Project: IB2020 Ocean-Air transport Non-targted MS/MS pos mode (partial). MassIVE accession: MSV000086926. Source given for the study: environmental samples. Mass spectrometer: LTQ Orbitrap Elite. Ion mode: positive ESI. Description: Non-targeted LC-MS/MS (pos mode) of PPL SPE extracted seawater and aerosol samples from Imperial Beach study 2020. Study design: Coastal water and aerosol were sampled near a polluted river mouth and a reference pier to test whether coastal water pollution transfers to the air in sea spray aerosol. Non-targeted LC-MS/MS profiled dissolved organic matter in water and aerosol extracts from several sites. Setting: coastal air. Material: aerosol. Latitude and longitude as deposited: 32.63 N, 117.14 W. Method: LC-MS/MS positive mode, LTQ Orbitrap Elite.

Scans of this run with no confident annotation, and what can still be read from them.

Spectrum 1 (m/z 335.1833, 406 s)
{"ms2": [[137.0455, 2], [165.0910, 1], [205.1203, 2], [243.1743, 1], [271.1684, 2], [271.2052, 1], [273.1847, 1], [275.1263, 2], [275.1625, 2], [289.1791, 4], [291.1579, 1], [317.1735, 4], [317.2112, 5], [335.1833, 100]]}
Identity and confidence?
Precursor loses H2O to 317.1735, C2H4O2 to 275.1625, CH2O2 + H2O to 271.1684. Likely formula C19H26O5 ([M+H]+, ion C19H27O5+). This scan alone may not settle the call. (p = 0.71)

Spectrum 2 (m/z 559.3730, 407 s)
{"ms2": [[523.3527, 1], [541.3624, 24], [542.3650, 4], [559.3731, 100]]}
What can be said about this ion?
Precursor loses H2O to 541.3624. Tentative composition C32H51N2O6+. (p = 0.57).
Structure candidates for C32H50N2O6 [M+H]+, most likely first: CC1CC(C)CC(C)C(O)C(C#N)=CC=CCC(C2CCCC2C(=O)N2CCOCC2)OC(=O)CC(O)C(C)C1 (12%) | CC1(C)CC(C(CC(=O)O)NC(=O)CON=C2C=C3CCC4C(CCC5(C)C4CCC5(C)O)C3(C)CC2)CCO1 (4%) | other (84%)

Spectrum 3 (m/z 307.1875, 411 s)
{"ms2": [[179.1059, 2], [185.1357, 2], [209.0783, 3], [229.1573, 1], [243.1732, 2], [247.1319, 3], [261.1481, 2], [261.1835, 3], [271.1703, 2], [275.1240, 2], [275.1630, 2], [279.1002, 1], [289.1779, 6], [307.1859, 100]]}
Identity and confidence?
Precursor loses H2O to 289.1779. No formula scored well. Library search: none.

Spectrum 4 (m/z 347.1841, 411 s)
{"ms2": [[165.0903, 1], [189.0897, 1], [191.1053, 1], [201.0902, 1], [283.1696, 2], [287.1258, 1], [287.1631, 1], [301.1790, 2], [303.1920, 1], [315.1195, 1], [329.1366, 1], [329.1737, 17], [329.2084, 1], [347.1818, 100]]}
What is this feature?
Precursor loses H2O to 329.1737, CH2O2 to 301.1790. Tentative formulas, best first: C20H27O5+ (57% of fragment height). The first would be C20H26O5 as [M+H]+. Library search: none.

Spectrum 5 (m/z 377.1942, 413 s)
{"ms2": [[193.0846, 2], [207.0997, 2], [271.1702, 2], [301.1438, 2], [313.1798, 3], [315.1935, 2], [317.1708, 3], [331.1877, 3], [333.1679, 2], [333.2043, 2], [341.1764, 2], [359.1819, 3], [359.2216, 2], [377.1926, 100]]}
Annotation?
Precursor loses CO2 to 333.2043, CH2O2 to 331.1877. Tentative composition C21H29O6+.

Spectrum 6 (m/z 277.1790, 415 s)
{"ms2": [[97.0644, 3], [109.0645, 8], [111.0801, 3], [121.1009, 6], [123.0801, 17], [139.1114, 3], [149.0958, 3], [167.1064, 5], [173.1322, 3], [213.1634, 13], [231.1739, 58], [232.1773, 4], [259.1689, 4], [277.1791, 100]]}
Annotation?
Precursor loses CH2O2 to 231.1739, CH2O2 + H2O to 213.1634. [M+H]+ of C17H24O3; best candidate, uncertain: 13-Keto-8(14)-Podocarpen-18-oic acid, CC1(C(=O)O)CCCC2(C)C3CCC(=O)C=C3CCC12. (p = 0.60).
Structure candidates for C17H24O3 [M+H]+, most likely first: 13-Keto-8(14)-Podocarpen-18-oic acid, CC1(C(=O)O)CCCC2(C)C3CCC(=O)C=C3CCC12 (60%) | CC1(C(=O)O)CCC2C(CCC3=CC(=O)CCC32C)C1 (4%) | CC(C)=C1CC(C)(C(=O)O)C23CCCC12CC(=O)CC3 (3%) | other (33%)

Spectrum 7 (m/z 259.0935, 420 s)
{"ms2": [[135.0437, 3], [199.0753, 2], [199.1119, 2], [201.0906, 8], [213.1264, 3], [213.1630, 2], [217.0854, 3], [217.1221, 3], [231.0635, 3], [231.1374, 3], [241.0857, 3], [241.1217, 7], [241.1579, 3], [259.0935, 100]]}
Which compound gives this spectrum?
Tentative composition C13H16NaO4+.

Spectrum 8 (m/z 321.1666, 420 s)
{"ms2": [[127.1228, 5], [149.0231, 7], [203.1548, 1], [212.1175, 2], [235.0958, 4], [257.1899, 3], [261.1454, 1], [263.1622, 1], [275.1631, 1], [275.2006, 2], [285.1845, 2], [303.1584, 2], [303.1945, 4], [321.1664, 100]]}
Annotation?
Precursor loses C2H4O2 to 261.1454. Tentative composition C16H26NaO5+. This scan alone may not settle the call.

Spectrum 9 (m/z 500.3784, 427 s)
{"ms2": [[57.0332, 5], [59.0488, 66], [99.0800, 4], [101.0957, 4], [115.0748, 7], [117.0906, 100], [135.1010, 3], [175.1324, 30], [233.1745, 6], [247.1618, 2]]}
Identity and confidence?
[M+NH4]+ of C24H50O9, probably PPG (8), CC(O)COC(C)COC(C)COC(C)COC(C)COC(C)COC(C)COC(C)CO. Likely class: Organooxygen compounds. (p = 0.72).
Structure candidates for C24H50O9 [M+NH4]+, most likely first: PPG (8), CC(O)COC(C)COC(C)COC(C)COC(C)COC(C)COC(C)COC(C)CO (72%) | CC(O)COC(C)COC(C)COC(C)COCC(C)OCC(C)OCC(C)OCC(C)O (6%) | other (22%)

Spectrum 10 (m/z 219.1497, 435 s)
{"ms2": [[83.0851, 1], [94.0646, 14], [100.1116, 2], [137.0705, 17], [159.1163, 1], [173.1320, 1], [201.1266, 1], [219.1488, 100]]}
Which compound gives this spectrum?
[M+H]+ of C13H18N2O, probably 1-cyclohexyl-3-phenylurea, O=C(Nc1ccccc1)NC1CCCCC1. (p = 0.76).
Structure candidates for C13H18N2O [M+H]+, most likely first: 1-cyclohexyl-3-phenylurea, O=C(Nc1ccccc1)NC1CCCCC1 (76%) | other (24%)

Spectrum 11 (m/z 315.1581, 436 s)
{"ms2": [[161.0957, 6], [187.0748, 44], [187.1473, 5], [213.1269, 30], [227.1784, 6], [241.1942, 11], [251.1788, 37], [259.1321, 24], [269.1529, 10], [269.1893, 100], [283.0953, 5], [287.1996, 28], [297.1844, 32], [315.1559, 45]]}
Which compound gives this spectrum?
Likely formula C19H22O4 ([M+H]+, ion C19H23O4+).

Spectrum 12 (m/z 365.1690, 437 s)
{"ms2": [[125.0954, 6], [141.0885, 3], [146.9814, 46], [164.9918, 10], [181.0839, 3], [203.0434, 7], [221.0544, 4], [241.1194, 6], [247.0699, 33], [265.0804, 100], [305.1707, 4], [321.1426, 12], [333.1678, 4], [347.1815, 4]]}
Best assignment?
Fragments with one fitting formula: 125.0954 C8H13O+. Tentative formulas, best first: C14H31NaO7P+ (82% of fragment height). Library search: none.

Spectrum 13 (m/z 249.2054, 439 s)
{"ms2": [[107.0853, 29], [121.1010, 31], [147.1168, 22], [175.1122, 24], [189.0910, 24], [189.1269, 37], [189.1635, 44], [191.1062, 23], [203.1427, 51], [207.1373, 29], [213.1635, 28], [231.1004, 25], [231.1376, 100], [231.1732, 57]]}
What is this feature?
Tentative composition C13H29O4+. This spectrum alone may not be enough to confirm it.

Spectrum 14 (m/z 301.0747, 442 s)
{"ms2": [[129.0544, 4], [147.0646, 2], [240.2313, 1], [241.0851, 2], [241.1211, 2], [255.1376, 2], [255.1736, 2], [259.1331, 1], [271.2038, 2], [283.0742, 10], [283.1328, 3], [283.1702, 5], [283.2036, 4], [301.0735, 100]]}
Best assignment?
Fragments with one fitting formula: 147.0646 C6H11O4+, 129.0544 C6H9O3+. No formula scored well. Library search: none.

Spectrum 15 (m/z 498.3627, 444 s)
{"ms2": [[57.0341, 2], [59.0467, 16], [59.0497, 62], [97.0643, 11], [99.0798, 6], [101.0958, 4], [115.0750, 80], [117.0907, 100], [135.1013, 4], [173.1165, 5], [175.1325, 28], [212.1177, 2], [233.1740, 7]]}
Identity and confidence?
Likely formula C24H48O9 ([M+NH4]+, ion C24H52NO9+). (p = 0.86)

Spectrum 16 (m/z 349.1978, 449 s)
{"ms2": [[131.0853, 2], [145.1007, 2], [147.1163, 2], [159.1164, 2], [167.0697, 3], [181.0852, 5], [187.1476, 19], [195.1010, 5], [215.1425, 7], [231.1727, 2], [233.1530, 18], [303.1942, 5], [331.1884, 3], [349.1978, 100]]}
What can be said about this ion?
Tentative composition C20H29O5+. (p = 0.77)

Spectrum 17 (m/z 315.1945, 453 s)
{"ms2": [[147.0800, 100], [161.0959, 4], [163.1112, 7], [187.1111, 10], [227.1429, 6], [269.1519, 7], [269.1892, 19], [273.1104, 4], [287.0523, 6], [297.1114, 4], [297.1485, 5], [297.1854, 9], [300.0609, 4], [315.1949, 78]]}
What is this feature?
Precursor loses CH2O2 to 269.1892. Likely formula C20H26O3 ([M+H]+, ion C20H27O3+). (p = 0.75).
Structure candidates for C20H26O3 [M+H]+, most likely first: CC(C)c1ccc2c(c1)C(=O)CC1C(C)(C(=O)O)CCCC21C (29%) | C=C(C)c1ccc2c(c1)CCC1C(C)(CCCC1(C)C(=O)O)O2 (4%) | 12-Oxograndiflorenic acid, C=C1CC23CCC4C(C)(C(=O)O)CCCC4(C)C2=CC(=O)C1C3 (3%) | other (64%)

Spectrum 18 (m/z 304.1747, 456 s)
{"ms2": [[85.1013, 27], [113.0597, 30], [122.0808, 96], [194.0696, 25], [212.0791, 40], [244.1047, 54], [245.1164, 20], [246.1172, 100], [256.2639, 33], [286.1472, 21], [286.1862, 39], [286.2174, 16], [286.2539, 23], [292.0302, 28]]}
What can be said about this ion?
The ion is C14H26NO6+. This scan alone may not settle the call.

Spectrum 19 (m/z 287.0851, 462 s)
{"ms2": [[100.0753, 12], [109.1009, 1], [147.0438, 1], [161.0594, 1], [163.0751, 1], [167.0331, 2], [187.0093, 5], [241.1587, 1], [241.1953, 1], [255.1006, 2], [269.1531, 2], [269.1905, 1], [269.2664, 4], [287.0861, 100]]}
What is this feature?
Fragments with one fitting formula: 100.0753 C5H10NO+. No formula scored well. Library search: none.

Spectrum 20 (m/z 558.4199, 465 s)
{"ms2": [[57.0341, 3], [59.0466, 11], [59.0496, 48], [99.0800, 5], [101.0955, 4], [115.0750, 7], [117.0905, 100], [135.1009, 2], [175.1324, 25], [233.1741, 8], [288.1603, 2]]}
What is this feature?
[M+NH4]+ of C27H56O10, probably PPG (9), CC(O)COC(C)COC(C)COC(C)COC(C)COC(C)COC(C)COC(C)COC(C)CO. (p = 0.70).
Structure candidates for C27H56O10 [M+NH4]+, most likely first: PPG (9), CC(O)COC(C)COC(C)COC(C)COC(C)COC(C)COC(C)COC(C)COC(C)CO (70%) | other (30%)

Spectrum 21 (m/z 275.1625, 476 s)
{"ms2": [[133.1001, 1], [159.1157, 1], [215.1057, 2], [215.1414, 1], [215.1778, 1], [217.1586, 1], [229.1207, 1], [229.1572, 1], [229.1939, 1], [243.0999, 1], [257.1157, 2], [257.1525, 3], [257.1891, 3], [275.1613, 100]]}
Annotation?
Precursor loses H2O to 257.1525, CH2O2 to 229.1572, C2H6O to 229.1207, C2H4O2 to 215.1414. No formula scored well. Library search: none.

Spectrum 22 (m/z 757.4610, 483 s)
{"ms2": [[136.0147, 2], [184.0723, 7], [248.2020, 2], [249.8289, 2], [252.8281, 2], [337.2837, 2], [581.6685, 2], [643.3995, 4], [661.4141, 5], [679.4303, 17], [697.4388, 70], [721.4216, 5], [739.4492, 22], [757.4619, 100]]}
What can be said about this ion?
Precursor loses H2O to 739.4492, C2H4O2 to 697.4388. Likely formula C42H64N2O10 ([M+H]+, ion C42H65N2O10+). (p = 0.73).
Structure candidates for C42H64N2O10 [M+H]+, most likely first: CNCCNCC1(O)C2OC(=O)C=C2C2C(CC3(O)C2(C)CCC2C3(O)CC3CC(C(C)C4CCCC4)CCC4C(O)CCC2(C=O)C34OC(C)=O)C1O (in silico) (5%) | CNCCNCC1(O)C2OC(=O)C=C2C2C(CC3(OC(C)=O)C2(C)CCC2C3(O)CC3CC(C(C)C4CCCC4)CCC4C(O)CCC2(C=O)C34O)C1O (in silico) (3%) | CNCCNCC1(O)C2OC(=O)C=C2C2C(CC3(O)C2(C)CCC2C3(O)CC3CC(C(C)C4CCCC4)CCC4C(OC(C)=O)CCC2(C=O)C34O)C1O (in silico) (3%) | other (89%)

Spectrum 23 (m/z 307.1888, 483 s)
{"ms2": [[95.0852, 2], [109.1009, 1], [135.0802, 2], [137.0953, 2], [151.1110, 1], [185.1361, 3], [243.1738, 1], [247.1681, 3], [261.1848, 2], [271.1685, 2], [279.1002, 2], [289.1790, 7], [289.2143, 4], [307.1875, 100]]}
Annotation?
Precursor loses H2O to 289.1790, 2 H2O to 271.1685, C2H4O2 to 247.1681, CH2O2 + H2O to 243.1738. Fragments with one fitting formula: 151.1110 C10H15O+, 137.0953 C9H13O+, 135.0802 C9H11O+, 109.1009 C8H13+, 95.0852 C7H11+. No formula scored well. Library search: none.

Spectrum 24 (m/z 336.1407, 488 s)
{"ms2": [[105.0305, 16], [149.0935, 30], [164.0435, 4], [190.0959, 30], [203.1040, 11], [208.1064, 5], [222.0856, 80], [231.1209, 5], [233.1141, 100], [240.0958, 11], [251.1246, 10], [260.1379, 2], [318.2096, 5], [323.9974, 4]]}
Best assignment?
Tentative formulas, best first: C15H23NNaO6+ (81% of fragment height). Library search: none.

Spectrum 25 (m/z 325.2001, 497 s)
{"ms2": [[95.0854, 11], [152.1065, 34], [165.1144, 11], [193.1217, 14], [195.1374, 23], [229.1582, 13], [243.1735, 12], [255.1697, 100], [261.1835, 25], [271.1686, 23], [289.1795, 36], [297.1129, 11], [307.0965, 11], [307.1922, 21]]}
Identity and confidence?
Precursor loses 2 H2O to 289.1795, 3 H2O to 271.1686, CH2O2 + H2O to 261.1835. Fragments with one fitting formula: 152.1065 C9H14NO+, 95.0854 C7H11+. No formula scored well. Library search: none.

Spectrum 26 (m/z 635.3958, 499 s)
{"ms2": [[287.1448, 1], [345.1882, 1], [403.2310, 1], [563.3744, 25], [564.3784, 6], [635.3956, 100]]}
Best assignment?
Likely formula C30H60O12 ([M+Na]+, ion C30H60NaO12+). Another ion of the same compound would help confirm this. (p = 0.88)

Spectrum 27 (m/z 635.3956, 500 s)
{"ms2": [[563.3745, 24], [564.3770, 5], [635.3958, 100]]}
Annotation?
Tentative composition C30H60NaO12+. (p = 0.63).
Structure candidates for C30H60O12 [M+Na]+, most likely first: CCCCCCCCCOCCOCCOCCOCCOCCOCCOCCOCCOCCOCCC(=O)O (in silico) (16%) | other (84%)

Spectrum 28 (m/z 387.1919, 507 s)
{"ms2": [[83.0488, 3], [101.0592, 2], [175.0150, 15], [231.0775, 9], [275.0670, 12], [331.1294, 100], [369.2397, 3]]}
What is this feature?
Precursor loses C4H8 to 331.1294. Tentative composition C21H32KO4+. Another ion of the same compound would help confirm this. (p = 0.56)

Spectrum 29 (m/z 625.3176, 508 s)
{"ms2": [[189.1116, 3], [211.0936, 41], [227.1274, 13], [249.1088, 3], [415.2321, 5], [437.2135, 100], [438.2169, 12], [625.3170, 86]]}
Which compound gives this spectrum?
Tentative composition C30H50NaO12+.
